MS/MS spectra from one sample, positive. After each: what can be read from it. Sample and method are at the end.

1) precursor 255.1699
255.1704   1000 [precursor]
238.1208   26
237.1229   111
237.0907   25
219.1139   25
211.1053   75
209.0912   31
204.0399   29
196.0970   20 [C10H14NO3+ (loss of C3H9N)]
195.1493   182 [C11H19N2O+ (loss of C2H4O2)]
195.1133   43 [C10H15N2O2+ (loss of C3H8O)]
185.0920   120 [C8H13N2O3+ (loss of C5H10)]
179.1181   19 [C10H15N2O+ (loss of C3H8O2)]
169.0970   28 [C8H13N2O2+ (loss of C5H10O)]
169.0698   27
167.0814   28 [C8H11N2O2+ (loss of C5H12O)]
162.0554   24
149.0704   25
142.0475   153
139.0867   19 [C7H11N2O+ (loss of C6H12O2)]
139.0501   37 [C6H7N2O2+ (loss of C7H16O)]
137.0708   50 [C7H9N2O+ (loss of C6H14O2)]
133.0319   22
125.0710   64 [C6H9N2O+ (loss of C7H14O2)]
116.0709   23 [C5H10NO2+ (loss of C8H13NO)]
98.0606   19 [C5H8NO+ (loss of C8H15NO2)]
87.0446   27 [C4H7O2+ (loss of C9H16N2O)]
84.0814   46 [C5H10N+ (loss of C8H13NO3)]
Annotation: The ion is C13H23N2O3+. A better scan would help confirm this. (p = 0.92). RT 0.7 min.

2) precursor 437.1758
419.1631   30
204.0868   168 [C8H14NO5+]
186.0762   94 [C8H12NO4+]
168.0656   303 [C8H10NO3+]
144.0656   57 [C6H10NO3+]
138.0551   1000 [C7H8NO2+]
126.0552   195 [C6H8NO2+]
98.0606   47 [C5H8NO+]
96.0449   55 [C5H6NO+]
84.0450   38
Annotation: Tentatively (NAG)(anMUR)-None, CC(=O)NC1C(OC2C3COC(O3)C(N)C2OC(C)C(=O)O)OC(CO)C(O)C1O or a related isomer (C17H28N2O11, [M+H]+). Class: Organooxygen compounds. (p = 0.61). RT 0.9 min.
Possible structures for C17H28N2O11 [M+H]+ (probability): (NAG)(anMUR)-None, CC(=O)NC1C(OC2C3COC(O3)C(N)C2OC(C)C(=O)O)OC(CO)C(O)C1O: 0.20 | other: 0.80

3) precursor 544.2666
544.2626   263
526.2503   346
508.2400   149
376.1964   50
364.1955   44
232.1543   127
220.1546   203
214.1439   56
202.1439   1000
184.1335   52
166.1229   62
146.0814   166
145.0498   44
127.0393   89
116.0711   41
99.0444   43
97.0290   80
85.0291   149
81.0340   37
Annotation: Fragments with one fitting formula: 166.1229 C10H16NO+, 146.0814 C6H12NO3+, 127.0393 C6H7O3+, 97.0290 C5H5O2+, 85.0291 C4H5O2+. RT 1.0 min.

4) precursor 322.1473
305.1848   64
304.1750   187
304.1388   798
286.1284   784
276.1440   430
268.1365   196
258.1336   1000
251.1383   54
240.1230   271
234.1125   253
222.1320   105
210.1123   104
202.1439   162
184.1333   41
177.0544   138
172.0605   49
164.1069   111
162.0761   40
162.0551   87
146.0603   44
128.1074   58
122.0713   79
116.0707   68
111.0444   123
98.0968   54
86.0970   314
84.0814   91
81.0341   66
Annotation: Fragments with one fitting formula: 128.1074 C7H14NO+, 122.0713 C6H8N3+, 116.0707 C5H10NO2+, 111.0444 C6H7O2+, 98.0968 C6H12N+, 86.0970 C5H12N+, 84.0814 C5H10N+, 81.0341 C5H5O+. Commonly read as 86.0970 (leucine or isoleucine immonium), though other structures fit. RT 1.4 min.

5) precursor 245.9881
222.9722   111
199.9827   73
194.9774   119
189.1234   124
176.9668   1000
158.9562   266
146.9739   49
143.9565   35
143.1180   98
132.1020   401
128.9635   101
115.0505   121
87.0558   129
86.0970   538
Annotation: Tentative composition C7H4NO9+. Some main peaks are unassigned, so the spectrum may be mixed. RT 1.4 min.

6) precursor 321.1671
303.1992   84
303.1573   79
285.1448   78 [C13H21N2O5+ (loss of 2 H2O)]
277.1140   71
275.1606   141 [C12H23N2O5+ (loss of CH2O2)]
275.1017   79
267.1339   1000 [C13H19N2O4+ (loss of 3 H2O)]
257.1502   97 [C12H21N2O4+ (loss of CH2O2 + H2O)]
245.1501   58 [C11H21N2O4+ (loss of C2H4O3)]
221.1283   546 [C12H17N2O2+ (loss of CH8O5)]
202.1436   77 [C10H20NO3+ (loss of C3H5NO4)]
189.1240   91 [C8H17N2O3+ (loss of C5H8O4)]
188.0706   57 [C11H10NO2+ (loss of C2H15NO5)]
175.0341   101
162.0760   558 [C6H12NO4+ (loss of C7H13NO3)]
162.0548   60 [C9H8NO2+ (loss of C4H17NO5)]
144.0656   253 [C6H10NO3+ (loss of C7H15NO4)]
143.1178   57 [C7H15N2O+ (loss of C6H10O6)]
132.1020   148 [C6H14NO2+ (loss of C7H11NO5)]
132.0659   56 [C5H10NO3+ (loss of C8H15NO4)]
116.0709   542 [C5H10NO2+]
114.0553   760 [C5H8NO2+]
108.0448   179 [C6H6NO+]
98.0605   118 [C5H8NO+]
86.0970   193 [C5H12N+]
86.0606   53 [C4H8NO+]
85.0403   111 [C3H5N2O+]
84.0815   90 [C5H10N+]
Annotation: Tentative composition C13H25N2O7+. (p = 0.54). RT 1.7 min.

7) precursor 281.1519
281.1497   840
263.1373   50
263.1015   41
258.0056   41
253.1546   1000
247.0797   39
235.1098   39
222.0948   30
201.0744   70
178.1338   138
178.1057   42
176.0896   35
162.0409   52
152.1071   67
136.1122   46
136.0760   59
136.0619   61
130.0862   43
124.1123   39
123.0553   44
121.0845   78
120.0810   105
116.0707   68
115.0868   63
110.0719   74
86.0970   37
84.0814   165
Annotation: Fragments with one fitting formula: 136.0619 C5H6N5+, 120.0810 C8H10N+, 116.0707 C5H10NO2+, 115.0868 C5H11N2O+, 84.0814 C5H10N+. Commonly read as 84.0814 (lysine or pipecolate immonium), though other structures fit. RT 1.7 min.

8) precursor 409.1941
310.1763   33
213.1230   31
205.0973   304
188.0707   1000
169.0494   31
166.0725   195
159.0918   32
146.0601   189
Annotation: Fragments with one fitting formula: 166.0725 C6H8N5O+. Formula candidates: C19H26N6NaO3+, score 0.18. RT 2.1 min.

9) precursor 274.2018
274.2012   1000 [precursor]
256.1910   149 [C14H26NO3+ (loss of H2O)]
238.1801   174 [C14H24NO2+ (loss of 2 H2O)]
232.9280   11
229.1340   23
228.1600   21 [C12H22NO3+ (loss of C2H6O)]
220.1687   18
212.1647   15 [C12H22NO2+ (loss of C2H6O2)]
212.0745   20
171.1029   19
164.0706   29
156.0771   13
142.0500   15 [C6H8NO3+ (loss of C8H20O)]
136.0757   11
133.0319   289
129.1023   20
128.0710   16 [C6H10NO2+ (loss of C8H18O2)]
120.0810   15 [C8H10N+ (loss of C6H18O4)]
116.0709   32 [C5H10NO2+ (loss of C9H18O2)]
111.0808   21 [C7H11O+ (loss of C7H17NO3)]
110.0716   15
107.0860   14 [C8H11+ (loss of C6H17NO4)]
98.0604   13 [C5H8NO+ (loss of C9H20O3)]
87.0268   40
86.0970   60 [C5H12N+ (loss of C9H16O4)]
85.0289   12 [C4H5O2+ (loss of C10H23NO2)]
84.0814   40 [C5H10N+ (loss of C9H18O4)]
84.0449   15 [C4H6NO+ (loss of C10H22O3)]
Annotation: Tentative composition C14H28NO4+. (p = 0.78). RT 2.2 min.

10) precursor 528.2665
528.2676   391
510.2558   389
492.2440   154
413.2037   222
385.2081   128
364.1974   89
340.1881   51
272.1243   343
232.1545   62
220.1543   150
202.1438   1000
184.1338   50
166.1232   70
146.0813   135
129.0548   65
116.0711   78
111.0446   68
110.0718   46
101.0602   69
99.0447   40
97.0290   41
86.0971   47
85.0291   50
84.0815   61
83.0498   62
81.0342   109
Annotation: Mass differences fit H2O to 510.2558. Fragments with one fitting formula: 166.1232 C10H16NO+, 146.0813 C6H12NO3+, 129.0548 C6H9O3+, 116.0711 C5H10NO2+, 111.0446 C6H7O2+, 101.0602 C5H9O2+, 84.0815 C5H10N+, 83.0498 C5H7O+, 81.0342 C5H5O+. RT 2.2 min.

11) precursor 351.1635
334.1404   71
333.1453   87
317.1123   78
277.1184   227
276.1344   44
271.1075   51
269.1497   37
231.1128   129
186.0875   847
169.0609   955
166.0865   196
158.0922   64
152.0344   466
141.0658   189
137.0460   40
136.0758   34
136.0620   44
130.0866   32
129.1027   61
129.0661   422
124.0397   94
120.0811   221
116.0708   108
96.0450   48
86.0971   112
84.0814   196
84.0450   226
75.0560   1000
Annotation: Fragments with one fitting formula: 169.0609 C7H9N2O3+, 158.0922 C6H12N3O2+, 141.0658 C6H9N2O2+, 129.1027 C6H13N2O+, 129.0661 C5H9N2O2+, 124.0397 C6H6NO2+, 120.0811 C8H10N+, 116.0708 C5H10NO2+, 86.0971 C5H12N+, 84.0814 C5H10N+, 84.0450 C4H6NO+, 75.0560 C2H7N2O+. Commonly read as 120.0811 (phenylalanine immonium), 84.0814 (lysine or pipecolate immonium), 84.0450 (glutamate or glutamine fragment), though other structures fit. RT 2.3 min.

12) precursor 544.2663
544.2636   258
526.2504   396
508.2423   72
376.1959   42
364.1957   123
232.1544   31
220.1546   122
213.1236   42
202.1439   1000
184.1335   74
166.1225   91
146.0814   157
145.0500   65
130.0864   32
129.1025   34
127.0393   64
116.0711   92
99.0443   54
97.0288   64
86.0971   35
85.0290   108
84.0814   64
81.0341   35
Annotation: Fragments with one fitting formula: 146.0814 C6H12NO3+, 127.0393 C6H7O3+, 116.0711 C5H10NO2+, 99.0443 C5H7O2+, 97.0288 C5H5O2+, 85.0290 C4H5O2+, 84.0814 C5H10N+. RT 2.3 min.

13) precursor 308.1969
308.1968   1000 [precursor]
290.1873   19 [C16H24N3O2+ (loss of H2O)]
266.1862   82 [C14H24N3O2+ (loss of C2H2O)]
264.2071   110 [C15H26N3O+ (loss of CO2)]
262.1920   25 [C15H24N3O+ (loss of CH2O2)]
246.1964   5 [C15H24N3+ (loss of CH2O3)]
222.1967   8 [C13H24N3+ (loss of C3H2O3)]
221.1648   46 [C13H21N2O+ (loss of C3H5NO2)]
220.1809   22 [C13H22N3+ (loss of C3H4O3)]
211.1059   5
191.1182   6 [C11H15N2O+ (loss of C5H11NO2)]
137.1074   128 [C8H13N2+ (loss of C8H13NO3)]
130.0865   8 [C6H12NO2+ (loss of C10H14N2O)]
129.1023   6 [C6H13N2O+ (loss of C10H13NO2)]
128.1075   6 [C7H14NO+ (loss of C9H12N2O2)]
120.0810   13 [C8H10N+ (loss of C8H16N2O3)]
116.0708   7 [C5H10NO2+ (loss of C11H16N2O)]
100.0761   5 [C5H10NO+]
86.0970   21 [C5H12N+]
84.0814   24 [C5H10N+]
Annotation: Ion C16H26N3O3+, likely [M+H]+ of C16H25N3O3; structure open. Class: Carboxylic acids and derivatives. A better scan would help confirm this. (p = 0.86). RT 2.3 min.
Possible structures for C16H25N3O3 [M+H]+ (probability): CC(=O)NC(CCCCNCCCc1cccnc1)C(=O)O (in silico): 0.13 | CC(=O)NC(CCCCN=c1cc(C)n(C)c(C)c1)C(=O)O (in silico): 0.03 | other: 0.84

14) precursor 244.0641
244.0636   167 [precursor]
198.0761   42 [C9H12NO4+ (loss of CH2S)]
133.0319   1000 [C5H9O2S+ (loss of C5H5NO2)]
129.1024   36
87.0269   135 [C4H7S+ (loss of C6H7NO4)]
86.0971   54
85.0290   33
84.0814   60 [C5H10N+ (loss of C5H4O4S)]
Annotation: Tentative composition C10H14NO4S+. (p = 0.69). RT 2.3 min.

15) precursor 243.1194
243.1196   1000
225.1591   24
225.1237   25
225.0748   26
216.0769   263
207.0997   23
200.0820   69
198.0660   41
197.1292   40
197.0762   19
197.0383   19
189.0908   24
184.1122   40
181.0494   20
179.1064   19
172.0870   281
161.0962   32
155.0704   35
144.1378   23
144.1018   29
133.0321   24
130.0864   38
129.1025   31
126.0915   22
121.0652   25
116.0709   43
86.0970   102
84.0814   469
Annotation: Unassigned. RT 2.4 min.

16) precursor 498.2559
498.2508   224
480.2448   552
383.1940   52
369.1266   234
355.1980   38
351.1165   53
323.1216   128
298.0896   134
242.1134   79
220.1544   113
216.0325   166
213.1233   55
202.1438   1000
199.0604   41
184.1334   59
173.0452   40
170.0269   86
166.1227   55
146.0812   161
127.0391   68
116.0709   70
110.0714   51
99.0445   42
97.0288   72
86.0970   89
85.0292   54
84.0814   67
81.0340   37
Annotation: Mass differences fit H2O to 480.2448. Fragments with one fitting formula: 166.1227 C10H16NO+, 146.0812 C6H12NO3+, 127.0391 C6H7O3+, 116.0709 C5H10NO2+, 110.0714 C5H8N3+, 97.0288 C5H5O2+, 86.0970 C5H12N+, 85.0292 C4H5O2+, 84.0814 C5H10N+. Formula candidates: C22H36N5O8+, score 0.41. RT 2.5 min.

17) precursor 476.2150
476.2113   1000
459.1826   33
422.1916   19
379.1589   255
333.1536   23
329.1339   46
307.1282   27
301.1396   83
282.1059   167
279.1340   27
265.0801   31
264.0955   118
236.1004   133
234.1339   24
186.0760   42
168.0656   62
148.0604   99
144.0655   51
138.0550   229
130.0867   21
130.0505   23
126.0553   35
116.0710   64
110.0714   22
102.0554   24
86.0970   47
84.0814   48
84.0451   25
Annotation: Fragments with one fitting formula: 168.0656 C8H10NO3+, 144.0655 C6H10NO3+, 138.0550 C7H8NO2+, 130.0867 C6H12NO2+, 130.0505 C5H8NO3+, 126.0553 C6H8NO2+, 116.0710 C5H10NO2+, 110.0714 C5H8N3+, 102.0554 C4H8NO2+, 86.0970 C5H12N+, 84.0814 C5H10N+, 84.0451 C4H6NO+. Commonly read as 86.0970 (leucine or isoleucine immonium), 84.0814 (lysine or pipecolate immonium), though other structures fit. RT 2.6 min.

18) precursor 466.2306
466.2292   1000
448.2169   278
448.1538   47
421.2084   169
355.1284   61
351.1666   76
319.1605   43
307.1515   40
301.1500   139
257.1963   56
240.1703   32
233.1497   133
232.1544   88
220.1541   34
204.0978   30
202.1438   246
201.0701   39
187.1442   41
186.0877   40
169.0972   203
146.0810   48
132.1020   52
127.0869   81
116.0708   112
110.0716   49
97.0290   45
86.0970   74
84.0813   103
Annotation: Mass differences fit CH3NO to 421.2084. Fragments with one fitting formula: 169.0972 C8H13N2O2+, 146.0810 C6H12NO3+, 132.1020 C6H14NO2+, 127.0869 C6H11N2O+, 116.0708 C5H10NO2+, 110.0716 C5H8N3+, 97.0290 C5H5O2+, 86.0970 C5H12N+, 84.0813 C5H10N+. Commonly read as 110.0716 (histidine immonium), 86.0970 (leucine or isoleucine immonium), 84.0813 (lysine or pipecolate immonium), though other structures fit. RT 2.6 min.

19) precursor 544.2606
544.2654   245 [precursor]
526.2499   334 [C22H40NO13+ (loss of H2O)]
508.2399   77 [C22H38NO12+ (loss of 2 H2O)]
376.1970   55 [C17H30NO8+ (loss of C5H12O6)]
364.1967   156 [C16H30NO8+ (loss of C6H12O6)]
220.1546   142 [C10H22NO4+]
213.1233   34
202.1438   1000 [C10H20NO3+]
184.1336   79 [C10H18NO2+]
166.1225   61 [C10H16NO+]
146.0813   140 [C6H12NO3+]
145.0496   87 [C6H9O4+]
129.1027   54
127.0393   52 [C6H7O3+]
116.0711   117 [C5H10NO2+]
110.0717   37
99.0448   66 [C5H7O2+]
97.0289   50 [C5H5O2+]
86.0969   69 [C5H12N+]
85.0291   84 [C4H5O2+]
84.0814   127 [C5H10N+]
81.0340   39
Annotation: Ion C22H42NO14+, likely [M+H]+ of C22H41NO14; structure open. (p = 0.74). RT 2.7 min.

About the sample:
Source: Mus musculus
MS platform: Q Exactive
Preparation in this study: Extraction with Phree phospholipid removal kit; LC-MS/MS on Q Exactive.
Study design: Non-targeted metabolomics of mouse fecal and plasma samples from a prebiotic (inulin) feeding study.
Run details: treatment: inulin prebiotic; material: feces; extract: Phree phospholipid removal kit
Data set: Plasma and Fecal Samples
MassIVE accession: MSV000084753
